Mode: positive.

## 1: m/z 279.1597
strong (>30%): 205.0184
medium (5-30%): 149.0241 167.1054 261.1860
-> The ion is C16H23O4+. A better scan would help confirm this. Much of the strong signal is not assigned to this ion. Elutes at 687 s.

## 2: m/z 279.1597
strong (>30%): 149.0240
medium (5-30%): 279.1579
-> Tentatively Dibutyl phthalate, CCCCOC(=O)c1ccccc1C(=O)OCCCC or a related isomer (C16H22O4, [M+H]+). Likely class: Benzene and substituted derivatives. Confidence 0.51. Elutes at 697 s.
Candidates for C16H22O4 [M+H]+, with the chance of each: Dibutyl phthalate, CCCCOC(=O)c1ccccc1C(=O)OCCCC, p=51%; Diisobutyl phthalate, CC(C)COC(=O)c1ccccc1C(=O)OCC(C)C, p=7%; MEHP, CCCCC(CC)COC(=O)c1ccccc1C(=O)O, p=5%; not listed, p=37%
Assigned peaks: 149.0240: C8H5O3+ (loss of C8H18O); 279.1579: precursor

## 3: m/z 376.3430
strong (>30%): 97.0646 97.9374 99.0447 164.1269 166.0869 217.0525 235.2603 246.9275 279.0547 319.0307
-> Best ion formula, uncertain: C21H46NO4+. Elutes at 698 s.

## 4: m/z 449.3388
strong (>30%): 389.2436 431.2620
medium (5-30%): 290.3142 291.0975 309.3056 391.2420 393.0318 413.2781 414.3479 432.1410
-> Best ion formula, uncertain: C26H45N2O4+. A better scan would help confirm this. Elutes at 702 s.

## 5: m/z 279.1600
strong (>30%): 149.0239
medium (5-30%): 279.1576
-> Tentatively Dibutyl phthalate, CCCCOC(=O)c1ccccc1C(=O)OCCCC or a related isomer (C16H22O4, [M+H]+). Confidence 0.51. Elutes at 706 s.
Candidates for C16H22O4 [M+H]+, with the chance of each: Dibutyl phthalate, CCCCOC(=O)c1ccccc1C(=O)OCCCC, p=51%; Diisobutyl phthalate, CC(C)COC(=O)c1ccccc1C(=O)OCC(C)C, p=7%; MEHP, CCCCC(CC)COC(=O)c1ccccc1C(=O)O, p=5%; not listed, p=37%
Assigned peaks: 149.0239: C8H5O3+ (loss of C8H18O); 279.1576: precursor

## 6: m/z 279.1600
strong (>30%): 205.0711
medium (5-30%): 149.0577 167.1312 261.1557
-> The ion is C16H23O4+. A better scan would help confirm this. Much of the strong signal is not assigned to this ion. Elutes at 707 s.

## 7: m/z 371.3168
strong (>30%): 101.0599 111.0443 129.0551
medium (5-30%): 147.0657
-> [M+H]+ of C22H42O4, probably Di(2-ethylhexyl) adipate, CCCCC(CC)COC(=O)CCCCC(=O)OCC(CC)CCCC. Likely class: Fatty Acyls. Confidence 0.76. Elutes at 709 s.
Candidates for C22H42O4 [M+H]+, with the chance of each: Di(2-ethylhexyl) adipate, CCCCC(CC)COC(=O)CCCCC(=O)OCC(CC)CCCC, p=76%; Dioctyl adipate, CCCCCCCCOC(=O)CCCCC(=O)OCCCCCCCC, p=7%; not listed, p=17%
Assigned peaks: 101.0599: C5H9O2+; 111.0443: C6H7O2+; 129.0551: C6H9O3+; 147.0657: C6H11O4+

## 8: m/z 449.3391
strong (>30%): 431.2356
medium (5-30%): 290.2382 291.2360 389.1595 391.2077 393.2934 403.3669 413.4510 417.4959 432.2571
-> Best ion formula, uncertain: C26H45N2O4+. A better scan would help confirm this. Elutes at 714 s.

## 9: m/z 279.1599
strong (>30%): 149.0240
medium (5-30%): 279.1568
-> Tentatively Dibutyl phthalate, CCCCOC(=O)c1ccccc1C(=O)OCCCC or a related isomer (C16H22O4, [M+H]+). Confidence 0.50. Elutes at 716 s.
Candidates for C16H22O4 [M+H]+, with the chance of each: Dibutyl phthalate, CCCCOC(=O)c1ccccc1C(=O)OCCCC, p=50%; Diisobutyl phthalate, CC(C)COC(=O)c1ccccc1C(=O)OCC(C)C, p=7%; MEHP, CCCCC(CC)COC(=O)c1ccccc1C(=O)O, p=5%; not listed, p=38%
Assigned peaks: 149.0240: C8H5O3+ (loss of C8H18O); 279.1568: precursor

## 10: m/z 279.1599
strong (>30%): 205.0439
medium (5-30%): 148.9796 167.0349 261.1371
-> Best ion formula, uncertain: C16H23O4+. A better scan would help confirm this. Much of the strong signal is not assigned to this ion. Elutes at 717 s.

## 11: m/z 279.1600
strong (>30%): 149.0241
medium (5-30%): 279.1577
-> Tentatively Dibutyl phthalate, CCCCOC(=O)c1ccccc1C(=O)OCCCC or a related isomer (C16H22O4, [M+H]+). Likely class: Benzene and substituted derivatives. Confidence 0.51. Elutes at 730 s.
Candidates for C16H22O4 [M+H]+, with the chance of each: Dibutyl phthalate, CCCCOC(=O)c1ccccc1C(=O)OCCCC, p=51%; Diisobutyl phthalate, CC(C)COC(=O)c1ccccc1C(=O)OCC(C)C, p=7%; MEHP, CCCCC(CC)COC(=O)c1ccccc1C(=O)O, p=5%; not listed, p=37%
Assigned peaks: 149.0241: C8H5O3+ (loss of C8H18O); 279.1577: precursor

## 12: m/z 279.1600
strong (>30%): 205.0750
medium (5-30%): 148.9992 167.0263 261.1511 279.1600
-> The ion is C16H23O4+. A better scan would help confirm this. Much of the strong signal is not assigned to this ion. Elutes at 731 s.

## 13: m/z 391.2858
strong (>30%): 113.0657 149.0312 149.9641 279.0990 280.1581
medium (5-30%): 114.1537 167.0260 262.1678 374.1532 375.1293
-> Best ion formula, uncertain: C24H39O4+. A better scan would help confirm this. Much of the strong signal is not assigned to this ion. Elutes at 734 s.

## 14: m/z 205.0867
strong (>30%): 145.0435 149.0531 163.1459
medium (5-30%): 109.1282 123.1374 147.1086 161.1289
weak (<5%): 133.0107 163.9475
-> Best ion formula, uncertain: C12H13O3+. A better scan would help confirm this. Much of the strong signal is not assigned to this ion. Elutes at 738 s.

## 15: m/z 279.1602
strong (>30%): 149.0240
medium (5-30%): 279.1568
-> Tentatively Dibutyl phthalate, CCCCOC(=O)c1ccccc1C(=O)OCCCC or a related isomer (C16H22O4, [M+H]+). Likely class: Benzene and substituted derivatives. Confidence 0.51. Elutes at 741 s.
Candidates for C16H22O4 [M+H]+, with the chance of each: Dibutyl phthalate, CCCCOC(=O)c1ccccc1C(=O)OCCCC, p=51%; Diisobutyl phthalate, CC(C)COC(=O)c1ccccc1C(=O)OCC(C)C, p=7%; MEHP, CCCCC(CC)COC(=O)c1ccccc1C(=O)O, p=5%; not listed, p=37%
Assigned peaks: 149.0240: C8H5O3+ (loss of C8H18O); 279.1568: precursor

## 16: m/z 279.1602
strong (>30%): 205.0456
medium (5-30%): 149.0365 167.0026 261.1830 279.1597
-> The ion is C16H23O4+. A better scan would help confirm this. Much of the strong signal is not assigned to this ion. Elutes at 742 s.

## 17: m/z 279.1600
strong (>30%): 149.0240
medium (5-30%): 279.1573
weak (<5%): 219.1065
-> Likely formula C16H22O4 ([M+H]+, ion C16H23O4+). Likely class: Benzene and substituted derivatives. Confidence 0.97. Elutes at 749 s.
Candidates for C16H22O4 [M+H]+, with the chance of each: Dibutyl phthalate, CCCCOC(=O)c1ccccc1C(=O)OCCCC, p=30%; Diisobutyl phthalate, CC(C)COC(=O)c1ccccc1C(=O)OCC(C)C, p=17%; not listed, p=53%
Assigned peaks: 149.0240: C8H5O3+ (loss of C8H18O); 279.1573: precursor

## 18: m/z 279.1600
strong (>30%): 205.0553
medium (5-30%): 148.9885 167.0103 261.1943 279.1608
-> The ion is C16H23O4+. A better scan would help confirm this. Much of the strong signal is not assigned to this ion. Elutes at 750 s.

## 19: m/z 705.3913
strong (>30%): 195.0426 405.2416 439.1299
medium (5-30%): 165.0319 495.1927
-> Formula candidates: C42H58O7P+ 0.15. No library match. Elutes at 753 s.

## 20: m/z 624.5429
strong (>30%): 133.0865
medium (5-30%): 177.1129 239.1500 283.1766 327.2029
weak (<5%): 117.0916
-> Best ion formula, uncertain: C34H74NO8+. Confidence 0.52. Elutes at 757 s.
Candidates for C34H70O8 [M+NH4]+, with the chance of each: CCCCCCCCCCOCCOCCOCCOCCOCCOCCOCCOCCCCCCCCCC, p=29%; not listed, p=71%
Assigned peaks: 117.0916: C6H13O2+; 239.1500: C10H23O6+; 283.1766: C12H27O7+; 327.2029: C14H31O8+

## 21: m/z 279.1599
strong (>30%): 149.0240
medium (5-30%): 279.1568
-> Tentatively Dibutyl phthalate, CCCCOC(=O)c1ccccc1C(=O)OCCCC or a related isomer (C16H22O4, [M+H]+). Likely class: Benzene and substituted derivatives. Confidence 0.51. Elutes at 759 s.
Candidates for C16H22O4 [M+H]+, with the chance of each: Dibutyl phthalate, CCCCOC(=O)c1ccccc1C(=O)OCCCC, p=51%; Diisobutyl phthalate, CC(C)COC(=O)c1ccccc1C(=O)OCC(C)C, p=7%; MEHP, CCCCC(CC)COC(=O)c1ccccc1C(=O)O, p=5%; not listed, p=37%
Assigned peaks: 149.0240: C8H5O3+ (loss of C8H18O); 279.1568: precursor

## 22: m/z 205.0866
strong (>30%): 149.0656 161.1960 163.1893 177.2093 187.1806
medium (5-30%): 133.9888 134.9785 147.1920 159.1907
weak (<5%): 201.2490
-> Best ion formula, uncertain: C12H13O3+. A better scan would help confirm this. Much of the strong signal is not assigned to this ion. Elutes at 763 s.

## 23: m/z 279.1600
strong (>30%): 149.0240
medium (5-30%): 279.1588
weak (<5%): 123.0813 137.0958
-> Likely formula C16H22O4 ([M+H]+, ion C16H23O4+). Likely class: Benzene and substituted derivatives. Confidence 0.97. Elutes at 771 s.
Candidates for C16H22O4 [M+H]+, with the chance of each: Dibutyl phthalate, CCCCOC(=O)c1ccccc1C(=O)OCCCC, p=30%; Diisobutyl phthalate, CC(C)COC(=O)c1ccccc1C(=O)OCC(C)C, p=17%; not listed, p=53%
Assigned peaks: 123.0813: C8H11O+ (loss of C8H12O3); 137.0958: C9H13O+ (loss of C7H10O3); 149.0240: C8H5O3+ (loss of C8H18O); 279.1588: precursor

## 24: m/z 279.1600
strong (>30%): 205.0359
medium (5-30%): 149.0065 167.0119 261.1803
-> The ion is C16H23O4+. A better scan would help confirm this. Much of the strong signal is not assigned to this ion. Elutes at 772 s.

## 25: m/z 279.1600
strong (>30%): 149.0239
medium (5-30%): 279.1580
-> Likely formula C16H22O4 ([M+H]+, ion C16H23O4+). Likely class: Benzene and substituted derivatives. Confidence 0.83. Elutes at 780 s.
Candidates for C16H22O4 [M+H]+, with the chance of each: Dibutyl phthalate, CCCCOC(=O)c1ccccc1C(=O)OCCCC, p=34%; Octyl hydrogen phthalate, CCCCCCCCOC(=O)c1ccccc1C(=O)O, p=4%; Diisobutyl phthalate, CC(C)COC(=O)c1ccccc1C(=O)OCC(C)C, p=4%; not listed, p=58%
Assigned peaks: 149.0239: C8H5O3+ (loss of C8H18O); 279.1580: precursor

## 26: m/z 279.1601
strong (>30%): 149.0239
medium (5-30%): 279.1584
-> Tentatively Dibutyl phthalate, CCCCOC(=O)c1ccccc1C(=O)OCCCC or a related isomer (C16H22O4, [M+H]+). Likely class: Benzene and substituted derivatives. Confidence 0.51. Elutes at 788 s.
Candidates for C16H22O4 [M+H]+, with the chance of each: Dibutyl phthalate, CCCCOC(=O)c1ccccc1C(=O)OCCCC, p=51%; Diisobutyl phthalate, CC(C)COC(=O)c1ccccc1C(=O)OCC(C)C, p=7%; MEHP, CCCCC(CC)COC(=O)c1ccccc1C(=O)O, p=5%; not listed, p=37%
Assigned peaks: 149.0239: C8H5O3+ (loss of C8H18O); 279.1584: precursor

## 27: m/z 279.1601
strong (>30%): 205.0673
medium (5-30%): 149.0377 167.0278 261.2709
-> The ion is C16H23O4+. A better scan would help confirm this. Much of the strong signal is not assigned to this ion. Elutes at 789 s.

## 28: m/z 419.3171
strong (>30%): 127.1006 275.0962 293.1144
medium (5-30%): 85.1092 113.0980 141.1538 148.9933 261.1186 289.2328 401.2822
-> Best ion formula, uncertain: C26H43O4+. A better scan would help confirm this. Much of the strong signal is not assigned to this ion. Elutes at 795 s.

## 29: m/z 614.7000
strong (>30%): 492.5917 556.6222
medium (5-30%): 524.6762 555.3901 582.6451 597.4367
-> Likely inorganic or metal-containing ion. Confidence 0.65. Elutes at 800 s.

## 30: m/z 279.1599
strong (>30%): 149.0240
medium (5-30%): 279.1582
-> Tentatively Dibutyl phthalate, CCCCOC(=O)c1ccccc1C(=O)OCCCC or a related isomer (C16H22O4, [M+H]+). Likely class: Benzene and substituted derivatives. Confidence 0.51. Elutes at 800 s.
Candidates for C16H22O4 [M+H]+, with the chance of each: Dibutyl phthalate, CCCCOC(=O)c1ccccc1C(=O)OCCCC, p=51%; Diisobutyl phthalate, CC(C)COC(=O)c1ccccc1C(=O)OCC(C)C, p=7%; MEHP, CCCCC(CC)COC(=O)c1ccccc1C(=O)O, p=5%; not listed, p=37%
Assigned peaks: 149.0240: C8H5O3+ (loss of C8H18O); 279.1582: precursor

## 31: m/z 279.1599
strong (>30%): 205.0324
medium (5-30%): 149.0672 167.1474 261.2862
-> The ion is C16H23O4+. A better scan would help confirm this. Much of the strong signal is not assigned to this ion. Elutes at 801 s.

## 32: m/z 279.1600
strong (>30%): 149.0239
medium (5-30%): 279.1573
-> Tentatively Dibutyl phthalate, CCCCOC(=O)c1ccccc1C(=O)OCCCC or a related isomer (C16H22O4, [M+H]+). Confidence 0.51. Elutes at 816 s.
Candidates for C16H22O4 [M+H]+, with the chance of each: Dibutyl phthalate, CCCCOC(=O)c1ccccc1C(=O)OCCCC, p=51%; Diisobutyl phthalate, CC(C)COC(=O)c1ccccc1C(=O)OCC(C)C, p=7%; MEHP, CCCCC(CC)COC(=O)c1ccccc1C(=O)O, p=5%; not listed, p=37%
Assigned peaks: 149.0239: C8H5O3+ (loss of C8H18O); 279.1573: precursor

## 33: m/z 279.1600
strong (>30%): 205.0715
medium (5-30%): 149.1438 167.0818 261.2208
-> The ion is C16H23O4+. A better scan would help confirm this. Much of the strong signal is not assigned to this ion. Elutes at 817 s.

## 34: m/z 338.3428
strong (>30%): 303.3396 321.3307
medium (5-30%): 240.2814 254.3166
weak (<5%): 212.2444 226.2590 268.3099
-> The ion is C22H44NO+. A better scan would help confirm this. Much of the strong signal is not assigned to this ion. Elutes at 818 s.

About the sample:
Species: Homo sapiens
MS platform: LTQ Velos ETD
Study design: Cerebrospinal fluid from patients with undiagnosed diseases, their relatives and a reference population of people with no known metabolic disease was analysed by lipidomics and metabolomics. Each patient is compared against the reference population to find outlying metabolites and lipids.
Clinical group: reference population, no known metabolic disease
Material: cerebrospinal fluid
Method: LC-MS/MS lipidomics, positive mode
Dataset: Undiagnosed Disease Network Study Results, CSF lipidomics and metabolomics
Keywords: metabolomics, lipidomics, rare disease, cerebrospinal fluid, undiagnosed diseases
